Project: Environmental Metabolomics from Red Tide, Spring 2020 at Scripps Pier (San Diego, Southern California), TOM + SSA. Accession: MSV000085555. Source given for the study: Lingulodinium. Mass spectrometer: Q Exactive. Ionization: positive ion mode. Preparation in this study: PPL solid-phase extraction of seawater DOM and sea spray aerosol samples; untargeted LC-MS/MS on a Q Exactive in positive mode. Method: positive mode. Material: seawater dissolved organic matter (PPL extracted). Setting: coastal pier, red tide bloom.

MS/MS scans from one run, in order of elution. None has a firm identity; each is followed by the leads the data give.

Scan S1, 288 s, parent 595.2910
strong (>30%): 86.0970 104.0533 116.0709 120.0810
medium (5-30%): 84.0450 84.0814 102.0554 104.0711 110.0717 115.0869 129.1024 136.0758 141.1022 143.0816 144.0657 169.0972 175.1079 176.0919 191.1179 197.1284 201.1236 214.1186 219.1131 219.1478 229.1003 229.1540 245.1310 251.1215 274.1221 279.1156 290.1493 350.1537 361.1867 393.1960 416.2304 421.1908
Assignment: By mass alone: 169.0972 C8H13N2O2+, 144.0657 C6H10NO3+, 143.0816 C6H11N2O2+, 141.1022 C7H13N2O+, 136.0758 C8H10NO+, 129.1024 C6H13N2O+, 116.0709 C5H10NO2+, 115.0869 C5H11N2O+, 110.0717 C5H8N3+, 104.0711 C4H10NO2+, 102.0554 C4H8NO2+, 86.0970 C5H12N+, 84.0814 C5H10N+, 84.0450 C4H6NO+. Commonly read as 136.0758 (tyrosine immonium), 110.0717 (histidine immonium), 86.0970 (leucine or isoleucine immonium), though other structures fit.

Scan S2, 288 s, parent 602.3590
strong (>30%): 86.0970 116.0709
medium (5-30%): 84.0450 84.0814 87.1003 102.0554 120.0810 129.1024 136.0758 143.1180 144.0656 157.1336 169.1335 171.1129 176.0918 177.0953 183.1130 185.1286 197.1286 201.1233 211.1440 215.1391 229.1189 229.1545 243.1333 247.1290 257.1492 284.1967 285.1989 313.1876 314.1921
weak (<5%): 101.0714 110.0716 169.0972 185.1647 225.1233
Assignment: By mass alone: 171.1129 C8H15N2O2+, 169.1335 C9H17N2O+, 157.1336 C8H17N2O+, 144.0656 C6H10NO3+, 143.1180 C7H15N2O+, 136.0758 C8H10NO+, 129.1024 C6H13N2O+, 116.0709 C5H10NO2+, 102.0554 C4H8NO2+, 86.0970 C5H12N+, 84.0814 C5H10N+, 84.0450 C4H6NO+. Commonly read as 86.0970 (leucine or isoleucine immonium), 84.0450 (glutamate or glutamine fragment), though other structures fit. Candidate ion formulas, none certain: C36H48N3O5+, score 0.36.

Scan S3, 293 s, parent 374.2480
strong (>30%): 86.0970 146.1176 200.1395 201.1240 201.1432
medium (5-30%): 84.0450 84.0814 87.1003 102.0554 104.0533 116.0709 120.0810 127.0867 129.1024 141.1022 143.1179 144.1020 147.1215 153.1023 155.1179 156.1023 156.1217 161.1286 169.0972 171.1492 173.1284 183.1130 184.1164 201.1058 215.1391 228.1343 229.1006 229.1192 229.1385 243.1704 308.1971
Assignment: Likely formula C17H32N4O5 ([M+H]+, ion C17H33N4O5+). Class: Polypeptides. What was isolated is the M+1 isotope of that ion.

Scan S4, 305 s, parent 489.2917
strong (>30%): 86.0970 [C5H12N+] 116.0709 [C5H10NO2+] 173.1285 [C8H17N2O2+] 176.0918 [C7H14NO4+]
medium (5-30%): 84.0450 [C4H6NO+] 84.0814 [C5H10N+] 98.0604 [C5H8NO+] 101.0713 [C4H9N2O+] 102.0554 [C4H8NO2+] 110.0716 [C5H8N3+] 120.0810 129.1023 [C6H13N2O+] 136.0758 [C8H10NO+] 144.0656 [C6H10NO3+] 146.1176 [C7H16NO2+] 183.1129 [C9H15N2O2+] 187.1441 [C9H19N2O2+] 197.1286 [C10H17N2O2+] 199.1080 [C9H15N2O3+] 201.1234 [C9H17N2O3+] 209.0920 [C10H13N2O3+] 215.1390 [C10H19N2O3+] 217.1181 [C9H17N2O4+] 227.1026 [C10H15N2O4+] 229.1545 [C11H21N2O3+] 243.1339 [C11H19N2O4+] 245.1126 [C10H17N2O5+] 245.1859 [C12H25N2O3+] 257.1492 [C12H21N2O4+] 271.1655 [C13H23N2O4+] 275.1602 [C12H23N2O5+] 289.1757 [C13H25N2O5+] 326.1715 [C15H24N3O5+]
weak (<5%): 132.1020 [C6H14NO2+] 141.0659 [C6H9N2O2+] 231.0974 [C9H15N2O5+]
Assignment: Best ion formula, uncertain: C22H41N4O8+. This ion alone may not settle the call.

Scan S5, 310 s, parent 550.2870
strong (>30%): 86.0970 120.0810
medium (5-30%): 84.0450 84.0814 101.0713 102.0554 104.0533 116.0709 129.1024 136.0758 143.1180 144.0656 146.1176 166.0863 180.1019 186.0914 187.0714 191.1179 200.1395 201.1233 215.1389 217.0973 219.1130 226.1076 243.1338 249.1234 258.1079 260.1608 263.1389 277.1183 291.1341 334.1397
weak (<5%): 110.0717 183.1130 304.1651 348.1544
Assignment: By mass alone: 146.1176 C7H16NO2+, 144.0656 C6H10NO3+, 143.1180 C7H15N2O+, 136.0758 C8H10NO+, 129.1024 C6H13N2O+, 116.0709 C5H10NO2+, 102.0554 C4H8NO2+, 101.0713 C4H9N2O+, 86.0970 C5H12N+, 84.0814 C5H10N+, 84.0450 C4H6NO+. Commonly read as 86.0970 (leucine or isoleucine immonium), 84.0450 (glutamate or glutamine fragment), though other structures fit. Candidate ion formulas, none certain: C26H40N5O8+, score 0.16.

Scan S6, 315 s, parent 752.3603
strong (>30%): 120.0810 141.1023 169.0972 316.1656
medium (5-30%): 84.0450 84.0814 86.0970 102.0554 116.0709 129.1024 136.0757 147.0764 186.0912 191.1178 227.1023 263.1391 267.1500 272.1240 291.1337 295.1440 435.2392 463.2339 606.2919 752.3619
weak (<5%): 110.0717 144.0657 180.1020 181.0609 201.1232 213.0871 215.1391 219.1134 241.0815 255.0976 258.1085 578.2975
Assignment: By mass alone: 169.0972 C8H13N2O2+, 147.0764 C5H11N2O3+, 141.1023 C7H13N2O+, 136.0757 C8H10NO+, 129.1024 C6H13N2O+, 116.0709 C5H10NO2+, 102.0554 C4H8NO2+, 86.0970 C5H12N+, 84.0814 C5H10N+, 84.0450 C4H6NO+. Commonly read as 86.0970 (leucine or isoleucine immonium), though other structures fit. Candidate ion formulas, none certain: C36H54N3O14+, score 0.17.

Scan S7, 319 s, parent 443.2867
strong (>30%): 86.0970 [C5H12N+] 130.0864 [C6H12NO2+] 243.1703 [C12H23N2O3+]
medium (5-30%): 84.0450 [C4H6NO+] 84.0814 [C5H10N+] 102.0554 [C4H8NO2+] 116.0709 [C5H10NO2+] 120.0810 129.1024 [C6H13N2O+] 146.1176 [C7H16NO2+] 173.1285 [C8H17N2O2+] 199.1805 [C11H23N2O+] 201.1234 [C9H17N2O3+] 211.1440 [C11H19N2O2+] 215.1391 [C10H19N2O3+] 217.1546 [C10H21N2O3+] 227.1754 [C12H23N2O2+]
weak (<5%): 98.0605 104.0710 110.0716 132.1020 136.0757 [C8H10NO+] 144.1020 161.1284 183.1133 183.1491 185.1650 197.1286 213.1597 229.1543 231.1705 239.1382 243.1352
Assignment: Best ion formula, uncertain: C21H39N4O6+. This ion alone may not settle the call.

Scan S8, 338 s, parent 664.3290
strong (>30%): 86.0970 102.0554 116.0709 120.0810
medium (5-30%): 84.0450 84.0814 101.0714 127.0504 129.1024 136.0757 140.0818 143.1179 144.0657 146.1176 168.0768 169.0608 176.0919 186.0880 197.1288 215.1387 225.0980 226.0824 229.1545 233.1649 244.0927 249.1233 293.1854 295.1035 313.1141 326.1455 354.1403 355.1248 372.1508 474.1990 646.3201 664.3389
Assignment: Neutral losses: H2O to 646.3201. Candidate ion formulas, none certain: C29H50N3O14+, score 0.78. The first would be C29H49N3O14 as [M+H]+. Under C29H50N3O14+: fragment formulas: 646.3201 C29H48N3O13+, 474.1990 C21H32NO11+, 372.1508 C13H26NO11+, 355.1248 C13H23O11+, 354.1403 C13H24NO10+, 326.1455 C12H24NO9+, 313.1141 C11H21O10+, 295.1035 C11H19O9+, 293.1854 C16H25N2O3+, 249.1233 C13H17N2O3+, 244.0927 C9H14N3O5+, 233.1649 C14H21N2O+, 229.1545 C11H21N2O3+, 226.0824 C9H12N3O4+, 225.0980 C8H17O7+, 215.1387 C10H19N2O3+, 197.1288 C10H17N2O2+, 186.0880 C7H12N3O3+, 176.0919 C7H14NO4+, 169.0608 C7H9N2O3+, 168.0768 C7H10N3O2+, 146.1176 C7H16NO2+, 144.0657 C6H10NO3+, 143.1179 C7H15N2O+, 140.0818 C6H10N3O+, 136.0757 C8H10NO+, 129.1024 C6H13N2O+, 127.0504 C5H7N2O2+, 116.0709 C5H10NO2+, 102.0554 C4H8NO2+, 101.0714 C4H9N2O+, 86.0970 C5H12N+, 84.0814 C5H10N+, 84.0450 C4H6NO+.

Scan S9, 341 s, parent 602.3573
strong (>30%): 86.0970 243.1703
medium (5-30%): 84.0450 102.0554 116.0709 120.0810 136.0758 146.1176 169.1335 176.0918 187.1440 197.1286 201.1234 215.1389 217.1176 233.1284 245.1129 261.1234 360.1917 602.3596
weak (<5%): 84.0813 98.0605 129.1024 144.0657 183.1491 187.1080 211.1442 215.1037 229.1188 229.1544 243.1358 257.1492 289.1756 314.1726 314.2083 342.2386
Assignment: By mass alone: 169.1335 C9H17N2O+, 146.1176 C7H16NO2+, 136.0758 C8H10NO+, 116.0709 C5H10NO2+, 102.0554 C4H8NO2+, 86.0970 C5H12N+, 84.0450 C4H6NO+. Commonly read as 136.0758 (tyrosine immonium), 86.0970 (leucine or isoleucine immonium), though other structures fit.

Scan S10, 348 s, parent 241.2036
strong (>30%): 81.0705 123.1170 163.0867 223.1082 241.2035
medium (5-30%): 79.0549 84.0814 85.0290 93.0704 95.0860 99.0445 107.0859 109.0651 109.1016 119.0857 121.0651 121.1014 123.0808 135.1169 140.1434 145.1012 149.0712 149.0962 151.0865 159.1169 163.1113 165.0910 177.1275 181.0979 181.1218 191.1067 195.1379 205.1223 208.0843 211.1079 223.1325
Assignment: By mass alone: 140.1434 C9H18N+, 84.0814 C5H10N+. Commonly read as 84.0814 (lysine or pipecolate immonium), though other structures fit.

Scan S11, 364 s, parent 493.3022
strong (>30%): 86.0970 [C5H12N+] 120.0811 187.1442 [C9H19N2O2+] 215.1391 [C10H19N2O3+]
medium (5-30%): 84.0450 [C4H6NO+] 101.0714 [C4H9N2O+] 102.0554 [C4H8NO2+] 116.0710 [C5H10NO2+] 129.1025 [C6H13N2O+] 143.1180 [C7H15N2O+] 146.1177 [C7H16NO2+] 171.1129 [C8H15N2O2+] 173.1286 [C8H17N2O2+] 180.1020 [C10H14NO2+] 185.1287 [C9H17N2O2+] 201.0871 [C8H13N2O4+] 201.1235 [C9H17N2O3+] 279.1704 [C15H23N2O3+] 286.1756 [C13H24N3O4+] 293.1859 [C16H25N2O3+]
weak (<5%): 75.0560 84.0814 [C5H10N+] 128.1073 136.0757 141.0659 144.0658 157.1336 [C8H17N2O+] 173.0926 [C7H13N2O3+] 183.1131 211.1442 215.1030 221.1289 [C12H17N2O2+] 233.1664 249.1240 286.1395 314.2067
Assignment: Likely formula C25H40N4O6 ([M+H]+, ion C25H41N4O6+).

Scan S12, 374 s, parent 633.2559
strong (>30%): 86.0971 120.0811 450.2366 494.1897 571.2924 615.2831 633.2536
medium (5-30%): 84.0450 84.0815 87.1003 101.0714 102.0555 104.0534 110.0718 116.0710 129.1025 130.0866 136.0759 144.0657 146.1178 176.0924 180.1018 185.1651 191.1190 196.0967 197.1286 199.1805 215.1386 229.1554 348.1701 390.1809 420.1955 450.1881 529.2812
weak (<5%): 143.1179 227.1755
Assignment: By mass alone: 146.1178 C7H16NO2+, 144.0657 C6H10NO3+, 143.1179 C7H15N2O+, 136.0759 C8H10NO+, 130.0866 C6H12NO2+, 129.1025 C6H13N2O+, 116.0710 C5H10NO2+, 110.0718 C5H8N3+, 102.0555 C4H8NO2+, 101.0714 C4H9N2O+, 86.0971 C5H12N+, 84.0450 C4H6NO+. Commonly read as 86.0971 (leucine or isoleucine immonium), 84.0450 (glutamate or glutamine fragment), though other structures fit.

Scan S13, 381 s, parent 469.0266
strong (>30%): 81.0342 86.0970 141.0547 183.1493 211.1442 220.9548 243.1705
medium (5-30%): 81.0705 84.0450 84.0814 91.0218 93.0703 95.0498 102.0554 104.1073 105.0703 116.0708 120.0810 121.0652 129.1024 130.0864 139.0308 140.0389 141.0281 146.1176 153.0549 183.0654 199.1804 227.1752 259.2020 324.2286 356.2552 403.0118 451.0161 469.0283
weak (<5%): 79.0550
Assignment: Neutral losses: H2O to 451.0161. By mass alone: 153.0549 C8H9O3+, 146.1176 C7H16NO2+, 141.0547 C7H9O3+, 130.0864 C6H12NO2+, 129.1024 C6H13N2O+, 121.0652 C8H9O+, 116.0708 C5H10NO2+, 105.0703 C8H9+, 104.1073 C5H14NO+, 102.0554 C4H8NO2+, 95.0498 C6H7O+, 93.0703 C7H9+, 86.0970 C5H12N+. Commonly read as 86.0970 (leucine or isoleucine immonium), though other structures fit.

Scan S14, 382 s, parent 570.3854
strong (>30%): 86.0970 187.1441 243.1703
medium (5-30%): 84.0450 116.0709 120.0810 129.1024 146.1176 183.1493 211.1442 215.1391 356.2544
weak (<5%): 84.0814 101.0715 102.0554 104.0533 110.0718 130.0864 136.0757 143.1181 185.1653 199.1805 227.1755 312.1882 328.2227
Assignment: By mass alone: 146.1176 C7H16NO2+, 129.1024 C6H13N2O+, 116.0709 C5H10NO2+, 86.0970 C5H12N+, 84.0450 C4H6NO+. Commonly read as 86.0970 (leucine or isoleucine immonium), though other structures fit. Candidate ion formulas, none certain: C28H52N5O7+, score 0.23.

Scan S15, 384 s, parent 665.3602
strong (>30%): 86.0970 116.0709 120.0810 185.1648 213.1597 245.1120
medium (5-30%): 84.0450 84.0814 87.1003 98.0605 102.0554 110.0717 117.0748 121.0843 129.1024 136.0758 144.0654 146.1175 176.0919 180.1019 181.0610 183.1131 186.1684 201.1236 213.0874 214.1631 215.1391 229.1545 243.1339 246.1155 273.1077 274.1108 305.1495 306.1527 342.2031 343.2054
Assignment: By mass alone: 146.1175 C7H16NO2+, 144.0654 C6H10NO3+, 136.0758 C8H10NO+, 129.1024 C6H13N2O+, 116.0709 C5H10NO2+, 110.0717 C5H8N3+, 102.0554 C4H8NO2+, 98.0605 C5H8NO+, 86.0970 C5H12N+, 84.0814 C5H10N+, 84.0450 C4H6NO+. Commonly read as 86.0970 (leucine or isoleucine immonium), 84.0450 (glutamate or glutamine fragment), though other structures fit.

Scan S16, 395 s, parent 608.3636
strong (>30%): 608.3624 [precursor]
medium (5-30%): 84.0450 [C4H6NO+] 86.0970 [C5H12N+] 104.1074 [C5H14NO+] 116.0710 [C5H10NO2+] 120.0810 322.1737 [C14H25N3NaO4+]
weak (<5%): 84.0813 [C5H10N+] 87.1002 102.0554 [C4H8NO2+] 104.0533 110.0718 [C5H8N3+] 117.0754 129.1024 [C6H13N2O+] 130.0863 [C6H12NO2+] 132.1019 [C6H14NO2+] 136.0758 [C8H10NO+] 143.1177 [C7H15N2O+] 144.0654 [C6H10NO3+] 146.1176 [C7H16NO2+] 166.1229 [C10H16NO+] 169.0976 [C8H13N2O2+] 176.0920 [C7H14NO4+] 180.1019 [C10H14NO2+] 197.1286 [C10H17N2O2+] 201.1237 [C9H17N2O3+] 211.1447 [C11H19N2O2+] 215.1388 [C10H19N2O3+] 229.1550 [C11H21N2O3+] 233.1650 [C14H21N2O+] 277.1547 [C15H21N2O3+] 290.1476 [C13H21N3NaO3+] 350.1677 [C12H24N5O7+] 393.1994 410.2278 435.2578 [C20H36N4NaO5+]
Assignment: Likely formula C28H51N5O8 ([M+Na]+, ion C28H51N5NaO8+). This ion alone may not settle the call.
